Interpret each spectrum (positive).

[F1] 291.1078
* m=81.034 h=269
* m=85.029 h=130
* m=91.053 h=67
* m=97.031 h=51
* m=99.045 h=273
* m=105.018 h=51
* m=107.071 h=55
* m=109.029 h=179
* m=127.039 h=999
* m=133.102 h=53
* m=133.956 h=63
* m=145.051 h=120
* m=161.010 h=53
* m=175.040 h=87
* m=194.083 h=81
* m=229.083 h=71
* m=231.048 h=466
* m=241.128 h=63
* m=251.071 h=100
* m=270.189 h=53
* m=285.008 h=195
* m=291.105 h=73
C12H19O8+; most likely C12H18O8 as [M+H]+. No structure assigned. Confidence 0.78. Elutes at 1.4 min.
Assigned peaks: 81.034 C5H5O+; 85.029 C4H5O2+; 99.045 C5H7O2+ loss of C7H12O6; 105.018 C3H5O4+ loss of C9H14O4; 107.071 C4H11O3+ loss of C8H8O5; 109.029 C6H5O2+ loss of C6H14O6; 127.039 C6H7O3+ loss of C6H12O5; 133.102 C10H13+ loss of C2H6O8; 161.010 C5H5O6+ loss of C7H14O2; 175.040 C10H7O3+ loss of C2H12O5; 231.048 C9H11O7+ loss of C3H8O; 291.105 C12H19O8+ precursor

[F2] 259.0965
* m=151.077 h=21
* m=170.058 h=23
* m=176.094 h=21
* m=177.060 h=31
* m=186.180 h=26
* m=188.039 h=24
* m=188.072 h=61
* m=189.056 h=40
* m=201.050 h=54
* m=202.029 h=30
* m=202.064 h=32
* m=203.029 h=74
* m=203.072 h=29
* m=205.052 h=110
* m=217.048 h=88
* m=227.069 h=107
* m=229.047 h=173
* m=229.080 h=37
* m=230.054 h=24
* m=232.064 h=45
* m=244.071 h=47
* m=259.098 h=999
Tentative composition C15H15O4+. Elutes at 1.5 min.

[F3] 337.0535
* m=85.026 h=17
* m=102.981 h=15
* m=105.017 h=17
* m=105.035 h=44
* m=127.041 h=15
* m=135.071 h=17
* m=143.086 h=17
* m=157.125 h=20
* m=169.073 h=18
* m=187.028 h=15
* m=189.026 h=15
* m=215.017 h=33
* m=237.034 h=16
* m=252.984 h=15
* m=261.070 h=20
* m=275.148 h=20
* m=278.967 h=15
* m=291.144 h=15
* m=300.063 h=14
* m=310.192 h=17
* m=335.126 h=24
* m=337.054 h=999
Tentative composition C13H14NaO9+. Another ion of the same compound would help confirm this. Elutes at 1.4 min.

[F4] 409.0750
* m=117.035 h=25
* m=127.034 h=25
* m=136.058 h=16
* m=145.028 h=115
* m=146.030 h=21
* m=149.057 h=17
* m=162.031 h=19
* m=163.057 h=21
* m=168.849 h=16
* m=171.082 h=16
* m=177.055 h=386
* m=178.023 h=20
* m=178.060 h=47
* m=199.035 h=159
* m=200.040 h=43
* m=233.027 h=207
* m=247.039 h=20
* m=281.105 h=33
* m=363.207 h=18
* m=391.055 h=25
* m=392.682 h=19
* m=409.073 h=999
[M+Na]+ of C16H18O11, probably O-Feruloylgalactaric acid, COc1cc(C=CC(=O)OC(C(=O)O)C(O)C(O)C(O)C(=O)O)ccc1O. Likely class: Organooxygen compounds. Confidence 0.81. Elutes at 1.5 min.
Assigned peaks: 145.028 C9H5O2+; 149.057 C7H10NaO2+; 171.082 C12H11O+; 177.055 C10H9O3+ feruloyl acylium; 233.027 C6H10NaO8+ loss of C10H8O3; 409.073 C16H18NaO11+ precursor
Ranked candidates for C16H18O11 [M+Na]+: O-Feruloylgalactaric acid, COc1cc(C=CC(=O)OC(C(=O)O)C(O)C(O)C(O)C(=O)O)ccc1O: 0.81; not listed: 0.19

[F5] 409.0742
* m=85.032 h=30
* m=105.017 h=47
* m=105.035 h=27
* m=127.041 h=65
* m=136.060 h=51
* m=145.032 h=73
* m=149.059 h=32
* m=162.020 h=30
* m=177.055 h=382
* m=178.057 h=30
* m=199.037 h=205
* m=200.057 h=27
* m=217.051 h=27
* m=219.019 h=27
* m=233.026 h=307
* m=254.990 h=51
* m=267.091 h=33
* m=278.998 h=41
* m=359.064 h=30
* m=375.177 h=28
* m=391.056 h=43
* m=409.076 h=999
C16H18NaO11+; most likely C16H18O11 as [M+Na]+. No structure assigned. Likely class: Organooxygen compounds. Confidence 0.71. Elutes at 1.4 min.
Assigned peaks: 105.017 C3H5O4+; 177.055 C10H9O3+; 199.037 C10H8NaO3+; 217.051 C12H9O4+ loss of C4H9NaO7; 233.026 C6H10NaO8+ loss of C10H8O3; 359.064 C14H15O11+ loss of C2H3Na; 409.076 C16H18NaO11+ precursor
Ranked candidates for C16H18O11 [M+Na]+: O-Feruloylgalactaric acid, COc1cc(C=CC(=O)OC(C(=O)O)C(O)C(O)C(O)C(=O)O)ccc1O: 0.18; not listed: 0.82

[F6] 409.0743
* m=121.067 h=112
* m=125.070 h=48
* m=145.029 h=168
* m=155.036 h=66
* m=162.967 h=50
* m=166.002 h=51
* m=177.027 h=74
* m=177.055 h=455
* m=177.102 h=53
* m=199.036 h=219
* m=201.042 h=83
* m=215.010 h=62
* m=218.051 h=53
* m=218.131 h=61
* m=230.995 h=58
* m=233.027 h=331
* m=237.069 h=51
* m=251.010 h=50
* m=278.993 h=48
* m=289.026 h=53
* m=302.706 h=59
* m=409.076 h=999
[M+Na]+ of C16H18O11, probably O-Feruloylgalactaric acid, COc1cc(C=CC(=O)OC(C(=O)O)C(O)C(O)C(O)C(=O)O)ccc1O. Likely class: Organooxygen compounds. This scan alone may not settle the call. Confidence 0.80. Elutes at 1.4 min.
Assigned peaks: 145.029 C9H5O2+; 177.055 C10H9O3+ feruloyl acylium; 199.036 C10H8NaO3+; 233.027 C6H10NaO8+ loss of C10H8O3; 409.076 C16H18NaO11+ precursor
Ranked candidates for C16H18O11 [M+Na]+: O-Feruloylgalactaric acid, COc1cc(C=CC(=O)OC(C(=O)O)C(O)C(O)C(O)C(=O)O)ccc1O: 0.80; not listed: 0.20

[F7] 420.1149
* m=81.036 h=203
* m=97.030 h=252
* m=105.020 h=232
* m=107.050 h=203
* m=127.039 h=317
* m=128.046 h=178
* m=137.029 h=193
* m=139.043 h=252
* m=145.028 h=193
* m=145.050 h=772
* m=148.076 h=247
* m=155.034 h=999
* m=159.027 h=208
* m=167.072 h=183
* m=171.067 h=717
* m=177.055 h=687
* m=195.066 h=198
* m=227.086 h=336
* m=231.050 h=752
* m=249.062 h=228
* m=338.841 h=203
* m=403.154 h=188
Tentative composition C16H22NO12+. This scan alone may not settle the call. Confidence 0.71. Elutes at 1.5 min.
Assigned peaks: 105.020 C3H5O4+; 107.050 C7H7O+; 127.039 C6H7O3+; 145.028 C9H5O2+; 145.050 C6H9O4+; 155.034 C7H7O4+; 171.067 C8H11O4+; 177.055 C10H9O3+; 195.066 C10H11O4+; 231.050 C9H11O7+ loss of C7H11NO5; 249.062 C9H13O8+ loss of C7H9NO4

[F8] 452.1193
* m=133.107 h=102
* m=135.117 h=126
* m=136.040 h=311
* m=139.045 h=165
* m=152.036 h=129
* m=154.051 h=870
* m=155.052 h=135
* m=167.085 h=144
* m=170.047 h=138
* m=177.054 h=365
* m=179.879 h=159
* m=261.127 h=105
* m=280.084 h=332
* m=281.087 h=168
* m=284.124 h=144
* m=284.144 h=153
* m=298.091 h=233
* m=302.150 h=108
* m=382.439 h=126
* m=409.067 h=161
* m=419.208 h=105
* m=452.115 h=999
C20H22NO11+; most likely C20H21NO11 as [M+H]+. No structure assigned. This scan alone may not settle the call. Confidence 0.78. Elutes at 1.4 min.
Assigned peaks: 135.117 C10H15+; 136.040 C7H6NO2+; 152.036 C7H6NO3+; 154.051 C7H8NO3+; 167.085 C13H11+; 177.054 C10H9O3+; 281.087 C10H17O9+ loss of C10H5NO2; 298.091 C13H16NO7+ loss of C7H6O4; 452.115 C20H22NO11+ precursor

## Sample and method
Source: Citrus sinensis
MS platform: maXis 4G
Preparation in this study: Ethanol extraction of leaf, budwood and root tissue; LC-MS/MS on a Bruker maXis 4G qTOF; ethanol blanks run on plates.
Genotype: rootstock Swingle
Health: Sick
Extract: ethanol
Strain: Valencia scion
Setting: orchard grove
Disease rating: 4
Material: Budwood
Project: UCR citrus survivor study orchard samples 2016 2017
